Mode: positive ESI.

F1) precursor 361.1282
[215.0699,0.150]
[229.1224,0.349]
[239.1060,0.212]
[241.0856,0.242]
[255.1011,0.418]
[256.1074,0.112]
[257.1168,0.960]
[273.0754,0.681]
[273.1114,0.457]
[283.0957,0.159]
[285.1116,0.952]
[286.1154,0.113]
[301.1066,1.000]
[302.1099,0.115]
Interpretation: No confident formula. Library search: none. Eluted at 4.7 min.

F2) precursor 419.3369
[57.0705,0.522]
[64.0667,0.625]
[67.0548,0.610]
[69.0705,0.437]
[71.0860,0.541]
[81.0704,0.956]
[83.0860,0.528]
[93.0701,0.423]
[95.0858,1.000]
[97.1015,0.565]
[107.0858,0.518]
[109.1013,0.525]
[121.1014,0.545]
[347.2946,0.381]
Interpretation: Small ions: 95.0858 C7H11+, 81.0704 C6H9+, 67.0548 C5H7+. No confident formula. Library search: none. Eluted at 4.7 min.

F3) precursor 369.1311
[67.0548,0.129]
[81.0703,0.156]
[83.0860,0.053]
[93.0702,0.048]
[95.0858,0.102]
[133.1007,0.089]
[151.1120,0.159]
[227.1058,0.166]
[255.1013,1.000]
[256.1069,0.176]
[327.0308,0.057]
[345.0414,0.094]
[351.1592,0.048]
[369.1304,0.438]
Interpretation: Small ions: 95.0858 C7H11+, 81.0703 C6H9+, 67.0548 C5H7+. No confident formula. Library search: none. Eluted at 4.7 min.

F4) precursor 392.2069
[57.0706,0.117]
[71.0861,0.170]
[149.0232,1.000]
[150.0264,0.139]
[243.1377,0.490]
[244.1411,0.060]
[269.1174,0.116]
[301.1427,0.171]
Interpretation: Small ions: 71.0861 C5H11+, 57.0706 C4H9+. No confident formula. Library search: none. Eluted at 4.8 min.

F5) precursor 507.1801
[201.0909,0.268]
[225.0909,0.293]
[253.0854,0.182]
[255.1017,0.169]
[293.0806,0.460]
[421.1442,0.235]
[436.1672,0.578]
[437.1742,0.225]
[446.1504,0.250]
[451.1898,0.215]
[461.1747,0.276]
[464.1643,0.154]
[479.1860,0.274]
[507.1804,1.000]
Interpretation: No confident formula. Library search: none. Eluted at 4.8 min.

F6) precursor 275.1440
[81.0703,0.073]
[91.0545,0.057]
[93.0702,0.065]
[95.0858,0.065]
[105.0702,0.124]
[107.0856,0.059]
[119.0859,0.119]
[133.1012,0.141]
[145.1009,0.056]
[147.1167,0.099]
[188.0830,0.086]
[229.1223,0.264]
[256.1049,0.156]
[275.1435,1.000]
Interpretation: Small ions: 105.0702 C8H9+, 95.0858 C7H11+, 81.0703 C6H9+. No confident formula. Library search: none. Eluted at 4.8 min.

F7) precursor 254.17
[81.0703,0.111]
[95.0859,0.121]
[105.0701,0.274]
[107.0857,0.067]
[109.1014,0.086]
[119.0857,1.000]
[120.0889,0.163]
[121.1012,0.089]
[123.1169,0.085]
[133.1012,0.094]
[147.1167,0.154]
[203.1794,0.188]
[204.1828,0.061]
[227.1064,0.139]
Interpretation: Small ions: 147.1167 C11H15+, 119.0857 C9H11+, 105.0701 C8H9+. No confident formula. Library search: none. Eluted at 4.8 min.

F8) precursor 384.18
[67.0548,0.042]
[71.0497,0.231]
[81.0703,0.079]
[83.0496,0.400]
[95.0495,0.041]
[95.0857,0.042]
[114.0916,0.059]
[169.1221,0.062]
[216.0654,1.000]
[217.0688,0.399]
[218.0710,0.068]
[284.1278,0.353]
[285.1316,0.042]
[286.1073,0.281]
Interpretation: Small ions: 83.0496 C5H7O+, 81.0703 C6H9+, 71.0497 C4H7O+. No confident formula. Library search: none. Eluted at 4.8 min.

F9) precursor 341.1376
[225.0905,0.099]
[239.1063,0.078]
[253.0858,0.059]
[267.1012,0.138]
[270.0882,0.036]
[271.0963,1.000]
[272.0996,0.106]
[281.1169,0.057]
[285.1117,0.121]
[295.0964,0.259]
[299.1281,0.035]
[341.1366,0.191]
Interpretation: No confident formula. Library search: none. Eluted at 4.8 min.

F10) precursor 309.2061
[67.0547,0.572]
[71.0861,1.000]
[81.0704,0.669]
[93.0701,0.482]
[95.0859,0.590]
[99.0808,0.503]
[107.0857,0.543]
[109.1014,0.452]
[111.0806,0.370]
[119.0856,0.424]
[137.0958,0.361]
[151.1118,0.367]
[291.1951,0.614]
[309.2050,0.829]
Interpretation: Small ions: 95.0859 C7H11+, 81.0704 C6H9+, 71.0861 C5H11+. No confident formula. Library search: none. Eluted at 4.8 min.

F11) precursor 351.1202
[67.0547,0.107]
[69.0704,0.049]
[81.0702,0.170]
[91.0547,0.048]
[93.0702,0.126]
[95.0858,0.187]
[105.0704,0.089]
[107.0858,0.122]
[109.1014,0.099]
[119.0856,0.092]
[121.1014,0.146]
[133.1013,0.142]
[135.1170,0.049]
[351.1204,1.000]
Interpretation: Small ions: 121.1014 C9H13+, 95.0858 C7H11+, 81.0702 C6H9+. No confident formula. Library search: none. Eluted at 4.8 min.

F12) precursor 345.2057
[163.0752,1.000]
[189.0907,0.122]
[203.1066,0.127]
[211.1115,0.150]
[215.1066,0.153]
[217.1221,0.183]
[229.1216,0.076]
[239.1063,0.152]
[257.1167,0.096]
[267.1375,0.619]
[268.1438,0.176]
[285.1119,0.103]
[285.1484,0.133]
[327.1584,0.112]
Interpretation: No confident formula. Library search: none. Eluted at 4.8 min.

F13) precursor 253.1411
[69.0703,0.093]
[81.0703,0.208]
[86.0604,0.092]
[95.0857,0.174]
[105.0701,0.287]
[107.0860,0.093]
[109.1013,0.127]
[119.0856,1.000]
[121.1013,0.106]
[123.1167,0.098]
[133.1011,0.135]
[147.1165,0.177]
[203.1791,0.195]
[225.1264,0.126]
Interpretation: Small ions: 109.1013 C8H13+, 95.0857 C7H11+, 81.0703 C6H9+. No confident formula. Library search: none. Eluted at 4.8 min.

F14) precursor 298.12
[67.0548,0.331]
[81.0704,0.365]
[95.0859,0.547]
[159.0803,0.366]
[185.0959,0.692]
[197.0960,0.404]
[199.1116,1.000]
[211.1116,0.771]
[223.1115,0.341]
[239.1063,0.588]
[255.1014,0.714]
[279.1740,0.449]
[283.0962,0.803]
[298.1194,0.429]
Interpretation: Small ions: 95.0859 C7H11+, 81.0704 C6H9+, 67.0548 C5H7+. No confident formula. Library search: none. Eluted at 4.9 min.

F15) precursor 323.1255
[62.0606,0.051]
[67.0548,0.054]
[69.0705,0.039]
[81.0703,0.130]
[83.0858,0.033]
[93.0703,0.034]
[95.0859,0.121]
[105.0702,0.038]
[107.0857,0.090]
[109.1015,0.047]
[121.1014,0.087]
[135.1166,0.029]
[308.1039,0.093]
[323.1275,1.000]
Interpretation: Small ions: 107.0857 C8H11+, 95.0859 C7H11+, 81.0703 C6H9+. No confident formula. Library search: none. Eluted at 4.9 min.

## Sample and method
Species: Euphorbiaceae
Mass spectrometer: Q-Exactive Plus
Preparation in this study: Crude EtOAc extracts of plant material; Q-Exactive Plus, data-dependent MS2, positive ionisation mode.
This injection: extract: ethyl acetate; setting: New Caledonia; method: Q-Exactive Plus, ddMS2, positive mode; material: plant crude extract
Study: New Caledonian Euphorbiaceae part1
MassIVE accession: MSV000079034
